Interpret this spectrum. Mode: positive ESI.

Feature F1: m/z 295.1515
peak 295.152 100 C14H24NaO5+ (precursor)
peak 272.094 45
peak 109.101 27 C8H13+
peak 277.216 24
peak 95.086 24 C7H11+
peak 93.070 18 C7H9+
peak 121.101 18 C9H13+
peak 81.070 15 C6H9+
peak 107.086 15 C8H11+
peak 111.080 10 C7H11O+
peak 119.085 8 C9H11+
peak 99.081 8 C6H11O+
peak 83.086 8 C6H11+
peak 123.080 8 C8H11O+
peak 55.054 8 C4H7+
peak 151.112 8 C10H15O+
peak 133.101 8 C10H13+
peak 125.096 7 C8H13O+
peak 67.054 7 C5H7+
peak 97.101 6 C7H13+
peak 85.065 6 C5H9O+
peak 109.065 6 C7H9O+
peak 135.117 6 C10H15+
peak 277.180 5
peak 165.091 5 C10H13O2+
peak 59.049 5 C3H7O+
peak 149.133 5 C11H17+
peak 263.164 5
peak 69.070 5 C5H9+
peak 149.096 5 C10H13O+
peak 284.263 5
peak 189.128 4 C13H17O+
peak 131.086 4 C10H11+
peak 79.054 4 C6H7+
peak 192.175 4
peak 184.867 4
Annotation: Likely formula C14H24O5 ([M+Na]+, ion C14H24NaO5+). This ion alone may not settle the call. Estimated probability 0.90. RT 11.3 min.

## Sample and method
Listed for the study as a whole: Synechococcus, environmental samples
MS platform: Q Exactive
Study design: Interlaboratory comparison of LC-MS/MS profiling of marine dissolved organic matter and algal extracts. Samples from one lab were run in positive mode with replicate injections.
Preparation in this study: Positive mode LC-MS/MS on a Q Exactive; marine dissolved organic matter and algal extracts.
Sample: method: positive mode MS/MS, Q Exactive
Dataset: DOM Interlab-LCMS 2021 - lab22
